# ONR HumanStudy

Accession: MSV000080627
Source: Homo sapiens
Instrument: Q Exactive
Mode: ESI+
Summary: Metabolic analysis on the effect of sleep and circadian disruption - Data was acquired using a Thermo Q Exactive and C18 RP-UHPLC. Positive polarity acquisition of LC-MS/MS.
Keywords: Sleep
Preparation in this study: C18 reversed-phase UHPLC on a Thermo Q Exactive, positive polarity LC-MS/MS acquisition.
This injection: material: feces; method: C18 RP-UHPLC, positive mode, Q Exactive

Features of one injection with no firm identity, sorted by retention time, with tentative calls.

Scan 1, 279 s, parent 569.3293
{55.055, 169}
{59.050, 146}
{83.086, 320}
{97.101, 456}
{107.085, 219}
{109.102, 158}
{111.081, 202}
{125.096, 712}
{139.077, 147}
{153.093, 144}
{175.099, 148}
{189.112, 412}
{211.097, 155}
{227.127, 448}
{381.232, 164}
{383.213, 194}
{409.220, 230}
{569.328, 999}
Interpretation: Best ion formula, uncertain: C28H50NaO10+.
Peaks:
55.055 C4H7+
59.050 C3H7O+
83.086 C6H11+
97.101 C7H13+
107.085 C8H11+
109.102 C8H13+
111.081 C7H11O+
125.096 C8H13O+
189.112 C9H17O4+
211.097 C11H15O4+
227.127 C12H19O4+
409.220 C20H34NaO7+ (C8H16O3 lost)
569.328 C28H50NaO10+ (precursor)

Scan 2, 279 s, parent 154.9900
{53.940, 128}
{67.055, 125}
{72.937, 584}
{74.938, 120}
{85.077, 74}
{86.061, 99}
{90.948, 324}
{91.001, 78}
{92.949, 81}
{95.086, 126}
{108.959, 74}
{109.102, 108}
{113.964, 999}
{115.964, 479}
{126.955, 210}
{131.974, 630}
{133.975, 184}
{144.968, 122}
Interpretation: Likely inorganic or metal-containing ion. (p = 0.80)

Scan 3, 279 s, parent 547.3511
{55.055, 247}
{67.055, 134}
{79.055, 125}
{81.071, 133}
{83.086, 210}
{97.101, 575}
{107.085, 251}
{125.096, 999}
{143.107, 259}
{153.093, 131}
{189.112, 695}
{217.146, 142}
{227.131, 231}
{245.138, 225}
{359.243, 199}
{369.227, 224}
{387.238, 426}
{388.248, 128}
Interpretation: Small ions: 107.085 C8H11+, 97.101 C7H13+, 83.086 C6H11+, 81.071 C6H9+, 79.055 C6H7+, 67.055 C5H7+, 55.055 C4H7+. Formula candidates: C27H52N2O7P+ (score 0.14, explains 96%). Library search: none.

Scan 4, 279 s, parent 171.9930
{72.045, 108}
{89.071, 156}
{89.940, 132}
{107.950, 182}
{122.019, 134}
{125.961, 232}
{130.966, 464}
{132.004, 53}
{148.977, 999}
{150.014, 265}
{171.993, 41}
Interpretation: Likely inorganic or metal-containing ion. (p = 0.80)

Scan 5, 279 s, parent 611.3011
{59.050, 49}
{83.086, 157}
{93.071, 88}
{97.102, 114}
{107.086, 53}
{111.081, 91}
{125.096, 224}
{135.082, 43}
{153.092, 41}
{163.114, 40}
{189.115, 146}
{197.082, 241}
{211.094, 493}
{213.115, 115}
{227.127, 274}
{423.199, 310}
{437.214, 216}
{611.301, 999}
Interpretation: Best ion formula, uncertain: C29H48NaO12+.
Peaks:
59.050 C3H7O+
83.086 C6H11+
93.071 C7H9+
97.102 C7H13+
107.086 C8H11+
111.081 C7H11O+
125.096 C8H13O+
135.082 C9H11O+
197.082 C10H13O4+
211.094 C9H16NaO4+
227.127 C12H19O4+
611.301 C29H48NaO12+ (precursor)

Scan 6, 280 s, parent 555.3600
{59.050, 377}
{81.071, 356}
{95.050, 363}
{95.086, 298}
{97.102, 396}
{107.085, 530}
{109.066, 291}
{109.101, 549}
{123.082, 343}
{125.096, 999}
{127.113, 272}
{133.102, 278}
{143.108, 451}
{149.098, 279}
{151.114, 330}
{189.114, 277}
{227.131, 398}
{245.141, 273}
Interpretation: Small ions: 127.113 C8H15O+, 109.101 C8H13+, 109.066 C7H9O+, 107.085 C8H11+, 97.102 C7H13+, 95.086 C7H11+, 95.050 C6H7O+, 81.071 C6H9+, 59.050 C3H7O+. Formula: undetermined. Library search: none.

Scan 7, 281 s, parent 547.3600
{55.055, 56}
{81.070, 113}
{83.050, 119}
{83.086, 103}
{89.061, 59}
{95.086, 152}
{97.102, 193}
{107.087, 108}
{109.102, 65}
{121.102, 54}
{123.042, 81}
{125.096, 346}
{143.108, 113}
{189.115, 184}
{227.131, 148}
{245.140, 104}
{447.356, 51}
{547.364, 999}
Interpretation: Best ion formula, uncertain: C30H52NaO7+. This spectrum alone may not be enough to confirm it. (p = 0.55).
Peaks:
55.055 C4H7+
81.070 C6H9+
83.050 C5H7O+
83.086 C6H11+
95.086 C7H11+
97.102 C7H13+
107.087 C8H11+
109.102 C8H13+
121.102 C9H13+
123.042 C5H8NaO2+
125.096 C8H13O+
245.140 C12H21O5+
547.364 C30H52NaO7+ (precursor)

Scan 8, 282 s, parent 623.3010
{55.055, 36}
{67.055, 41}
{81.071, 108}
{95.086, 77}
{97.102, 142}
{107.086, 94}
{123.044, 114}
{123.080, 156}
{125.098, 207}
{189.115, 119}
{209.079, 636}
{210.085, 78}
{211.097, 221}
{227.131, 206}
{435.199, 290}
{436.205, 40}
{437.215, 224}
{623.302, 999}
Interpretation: Best ion formula, uncertain: C30H48NaO12+. (p = 0.58).
Peaks:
55.055 C4H7+
67.055 C5H7+
81.071 C6H9+
95.086 C7H11+
97.102 C7H13+
107.086 C8H11+
123.044 C7H7O2+
123.080 C8H11O+
209.079 C9H14NaO4+
211.097 C11H15O4+
623.302 C30H48NaO12+ (precursor)

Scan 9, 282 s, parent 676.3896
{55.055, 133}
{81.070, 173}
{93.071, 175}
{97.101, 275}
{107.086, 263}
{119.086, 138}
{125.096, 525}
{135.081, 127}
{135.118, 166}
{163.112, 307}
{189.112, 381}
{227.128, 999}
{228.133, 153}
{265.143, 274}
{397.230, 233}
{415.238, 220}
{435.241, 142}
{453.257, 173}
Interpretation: Best ion formula, uncertain: C33H58NO13+. A better scan would help confirm this. (p = 0.73).
Peaks:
55.055 C4H7+
81.070 C6H9+
93.071 C7H9+
97.101 C7H13+
107.086 C8H11+
119.086 C9H11+
125.096 C8H13O+
135.081 C9H11O+
163.112 C11H15O+
189.112 C9H17O4+
227.128 C12H19O4+
265.143 C15H21O4+

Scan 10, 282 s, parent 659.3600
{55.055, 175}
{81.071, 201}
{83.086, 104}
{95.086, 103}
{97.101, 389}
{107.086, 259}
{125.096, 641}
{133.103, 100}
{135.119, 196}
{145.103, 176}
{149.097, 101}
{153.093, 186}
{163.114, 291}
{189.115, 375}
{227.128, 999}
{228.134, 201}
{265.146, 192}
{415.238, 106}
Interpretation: Small ions: 149.097 C10H13O+, 107.086 C8H11+, 97.101 C7H13+, 95.086 C7H11+, 83.086 C6H11+, 81.071 C6H9+, 55.055 C4H7+. Formula: undetermined. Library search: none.

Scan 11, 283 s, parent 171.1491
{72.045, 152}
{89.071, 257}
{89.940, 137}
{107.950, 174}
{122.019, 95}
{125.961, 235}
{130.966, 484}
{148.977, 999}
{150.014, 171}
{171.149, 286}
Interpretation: Best ion formula, uncertain: C9H19N2O+. Much of the strong signal is not assigned to this ion.

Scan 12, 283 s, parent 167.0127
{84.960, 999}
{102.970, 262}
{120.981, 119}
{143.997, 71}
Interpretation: Likely inorganic or metal-containing ion. (p = 0.80)

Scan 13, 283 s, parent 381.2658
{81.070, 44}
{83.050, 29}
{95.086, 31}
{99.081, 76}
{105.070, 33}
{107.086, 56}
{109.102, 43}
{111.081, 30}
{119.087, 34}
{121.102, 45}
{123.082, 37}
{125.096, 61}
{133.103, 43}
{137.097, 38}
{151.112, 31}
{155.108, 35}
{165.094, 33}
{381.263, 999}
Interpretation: Small ions: 155.108 C9H15O2+, 123.082 C8H11O+, 121.102 C9H13+, 111.081 C7H11O+, 109.102 C8H13+, 107.086 C8H11+, 105.070 C8H9+, 99.081 C6H11O+, 95.086 C7H11+, 81.070 C6H9+. Formula: undetermined. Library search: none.

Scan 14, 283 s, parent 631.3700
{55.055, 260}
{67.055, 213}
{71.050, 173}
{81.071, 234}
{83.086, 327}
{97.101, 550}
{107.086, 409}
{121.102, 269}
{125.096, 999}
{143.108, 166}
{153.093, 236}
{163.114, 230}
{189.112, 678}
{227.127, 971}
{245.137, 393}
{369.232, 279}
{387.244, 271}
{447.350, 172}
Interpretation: Best ion formula, uncertain: C32H55O12+. This ion alone may not settle the call. (p = 0.62).
Peaks:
55.055 C4H7+
67.055 C5H7+
71.050 C4H7O+
81.071 C6H9+
83.086 C6H11+
97.101 C7H13+
107.086 C8H11+
121.102 C9H13+
125.096 C8H13O+
143.108 C8H15O2+
189.112 C9H17O4+
227.127 C12H19O4+
245.137 C12H21O5+
447.350 C28H47O4+ (C4H8O8 lost)

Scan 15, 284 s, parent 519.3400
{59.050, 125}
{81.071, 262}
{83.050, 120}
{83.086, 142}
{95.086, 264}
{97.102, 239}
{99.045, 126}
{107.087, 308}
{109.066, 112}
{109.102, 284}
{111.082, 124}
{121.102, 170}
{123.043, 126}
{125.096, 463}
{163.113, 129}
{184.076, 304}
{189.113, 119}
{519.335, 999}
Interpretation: Small ions: 121.102 C9H13+, 111.082 C7H11O+, 109.102 C8H13+, 109.066 C7H9O+, 107.087 C8H11+, 97.102 C7H13+, 95.086 C7H11+, 83.086 C6H11+, 81.071 C6H9+, 59.050 C3H7O+. Formula candidates: C29H47N2O6+ (score 0.08, explains 92%). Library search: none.

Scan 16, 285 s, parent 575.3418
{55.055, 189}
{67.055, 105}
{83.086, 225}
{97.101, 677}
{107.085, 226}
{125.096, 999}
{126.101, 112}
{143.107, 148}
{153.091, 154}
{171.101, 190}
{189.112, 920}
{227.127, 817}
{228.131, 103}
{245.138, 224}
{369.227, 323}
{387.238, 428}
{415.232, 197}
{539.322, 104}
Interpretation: Best ion formula, uncertain: C29H51O11+.
Peaks:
55.055 C4H7+
67.055 C5H7+
83.086 C6H11+
97.101 C7H13+
107.085 C8H11+
125.096 C8H13O+
143.107 C8H15O2+
153.091 C9H13O2+
171.101 C9H15O3+
189.112 C9H17O4+
227.127 C12H19O4+
245.138 C12H21O5+
369.227 C20H33O6+
387.238 C20H35O7+ (C9H16O4 lost)
415.232 C21H35O8+ (C8H16O3 lost)
539.322 C29H47O9+ (2 H2O lost)

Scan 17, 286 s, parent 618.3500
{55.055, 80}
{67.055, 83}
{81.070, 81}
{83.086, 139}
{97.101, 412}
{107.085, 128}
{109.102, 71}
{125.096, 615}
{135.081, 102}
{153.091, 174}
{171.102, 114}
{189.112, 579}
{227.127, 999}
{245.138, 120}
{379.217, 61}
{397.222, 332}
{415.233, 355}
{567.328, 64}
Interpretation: Best ion formula, uncertain: C30H52NO12+. This ion alone may not settle the call. (p = 0.70).
Peaks:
55.055 C4H7+
67.055 C5H7+
81.070 C6H9+
83.086 C6H11+
97.101 C7H13+
107.085 C8H11+
109.102 C8H13+
125.096 C8H13O+
135.081 C9H11O+
153.091 C9H13O2+
171.102 C9H15O3+
189.112 C9H17O4+
227.127 C12H19O4+
245.138 C12H21O5+
397.222 C21H33O7+
415.233 C21H35O8+

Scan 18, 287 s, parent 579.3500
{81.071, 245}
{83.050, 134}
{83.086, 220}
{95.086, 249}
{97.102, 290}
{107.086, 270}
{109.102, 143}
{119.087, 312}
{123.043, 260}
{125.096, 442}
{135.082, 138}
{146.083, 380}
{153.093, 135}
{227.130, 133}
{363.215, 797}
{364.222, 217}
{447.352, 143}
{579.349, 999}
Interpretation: Small ions: 109.102 C8H13+, 107.086 C8H11+, 97.102 C7H13+, 95.086 C7H11+, 83.086 C6H11+, 81.071 C6H9+. Formula: undetermined. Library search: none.

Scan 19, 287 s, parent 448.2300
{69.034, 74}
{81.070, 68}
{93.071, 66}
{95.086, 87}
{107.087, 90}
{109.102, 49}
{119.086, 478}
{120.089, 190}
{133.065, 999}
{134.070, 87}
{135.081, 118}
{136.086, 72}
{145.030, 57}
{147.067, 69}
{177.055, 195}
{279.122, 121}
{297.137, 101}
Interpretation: Ion C24H34NO7+, likely [M+NH4]+ of C24H30O7; structure open. (p = 0.73).
Peaks:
69.034 C4H5O+
81.070 C6H9+
93.071 C7H9+
95.086 C7H11+
107.087 C8H11+
109.102 C8H13+
119.086 C9H11+
133.065 C9H9O+
135.081 C9H11O+
145.030 C9H5O2+
177.055 C10H9O3+
279.122 C15H19O5+ (C9H15NO2 lost)

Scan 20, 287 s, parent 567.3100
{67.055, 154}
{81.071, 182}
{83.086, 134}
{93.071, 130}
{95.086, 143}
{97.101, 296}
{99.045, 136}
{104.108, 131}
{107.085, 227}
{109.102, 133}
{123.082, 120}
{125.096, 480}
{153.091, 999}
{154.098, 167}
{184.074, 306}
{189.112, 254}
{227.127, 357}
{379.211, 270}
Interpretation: Small ions: 109.102 C8H13+, 107.085 C8H11+, 104.108 C5H14NO+, 99.045 C5H7O2+, 97.101 C7H13+, 95.086 C7H11+, 93.071 C7H9+, 83.086 C6H11+, 81.071 C6H9+, 67.055 C5H7+. Formula: undetermined. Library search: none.

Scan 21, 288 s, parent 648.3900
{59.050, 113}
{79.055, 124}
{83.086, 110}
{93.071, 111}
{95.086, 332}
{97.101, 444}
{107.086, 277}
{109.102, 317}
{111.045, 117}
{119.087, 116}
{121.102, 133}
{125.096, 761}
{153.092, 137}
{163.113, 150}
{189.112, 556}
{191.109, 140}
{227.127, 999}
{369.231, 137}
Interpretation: Ion C32H58NO12+, likely [M+NH4]+ of C32H54O12; structure open. A better scan would help confirm this. (p = 0.73).
Peaks:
59.050 C3H7O+
79.055 C6H7+
83.086 C6H11+
93.071 C7H9+
95.086 C7H11+
97.101 C7H13+
107.086 C8H11+
109.102 C8H13+
111.045 C6H7O2+
119.087 C9H11+
121.102 C9H13+
125.096 C8H13O+
153.092 C9H13O2+
163.113 C11H15O+
189.112 C9H17O4+
227.127 C12H19O4+

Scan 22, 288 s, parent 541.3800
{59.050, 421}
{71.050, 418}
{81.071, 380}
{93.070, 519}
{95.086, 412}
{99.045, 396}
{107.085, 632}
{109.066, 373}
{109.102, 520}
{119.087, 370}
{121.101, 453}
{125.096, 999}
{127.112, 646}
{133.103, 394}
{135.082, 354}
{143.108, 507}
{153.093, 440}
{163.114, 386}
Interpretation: Small ions: 121.101 C9H13+, 119.087 C9H11+, 109.102 C8H13+, 109.066 C7H9O+, 107.085 C8H11+, 99.045 C5H7O2+, 95.086 C7H11+, 93.070 C7H9+, 81.071 C6H9+, 71.050 C4H7O+, 59.050 C3H7O+. Formula: undetermined. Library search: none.

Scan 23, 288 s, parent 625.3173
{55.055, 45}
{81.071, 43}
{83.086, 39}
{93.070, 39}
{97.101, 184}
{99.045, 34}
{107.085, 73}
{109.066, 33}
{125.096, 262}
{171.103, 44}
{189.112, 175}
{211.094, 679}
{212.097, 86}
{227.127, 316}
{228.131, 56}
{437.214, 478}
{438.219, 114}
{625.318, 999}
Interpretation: Best ion formula, uncertain: C30H50NaO12+.
Peaks:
55.055 C4H7+
81.071 C6H9+
83.086 C6H11+
93.070 C7H9+
97.101 C7H13+
99.045 C5H7O2+
107.085 C8H11+
109.066 C7H9O+
125.096 C8H13O+
189.112 C9H17O4+
211.094 C9H16NaO4+
227.127 C12H19O4+
625.318 C30H50NaO12+ (precursor)

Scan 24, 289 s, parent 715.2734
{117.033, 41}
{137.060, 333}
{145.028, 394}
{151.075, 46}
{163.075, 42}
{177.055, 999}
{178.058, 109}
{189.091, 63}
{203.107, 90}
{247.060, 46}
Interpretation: Best ion formula, uncertain: C40H43O12+. (p = 0.88).
Peaks:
117.033 C8H5O+
137.060 C8H9O2+
145.028 C9H5O2+
151.075 C9H11O2+
163.075 C10H11O2+
177.055 C10H9O3+
189.091 C12H13O2+
203.107 C13H15O2+
247.060 C13H11O5+

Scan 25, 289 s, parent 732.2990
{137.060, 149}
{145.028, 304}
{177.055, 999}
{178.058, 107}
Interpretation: [M+NH4]+ of C40H42O12; best candidate, uncertain: COc1cc(C=CC(=O)OCC(Cc2ccc(O)c(OC)c2)C(COC(=O)C=Cc2ccc(O)c(OC)c2)Cc2ccc(O)c(OC)c2)ccc1O. (p = 0.64).
Candidates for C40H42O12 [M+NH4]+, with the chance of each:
COc1cc(C=CC(=O)OCC(Cc2ccc(O)c(OC)c2)C(COC(=O)C=Cc2ccc(O)c(OC)c2)Cc2ccc(O)c(OC)c2)ccc1O 0.64
COc1ccc(C=CC(=O)OCC(Cc2ccc(O)c(OC)c2)C(COC(=O)C=Cc2ccc(O)c(OC)c2)Cc2ccc(O)c(OC)c2)cc1O 0.07
other 0.29
Peaks:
137.060 C8H9O2+
145.028 C9H5O2+
177.055 C10H9O3+
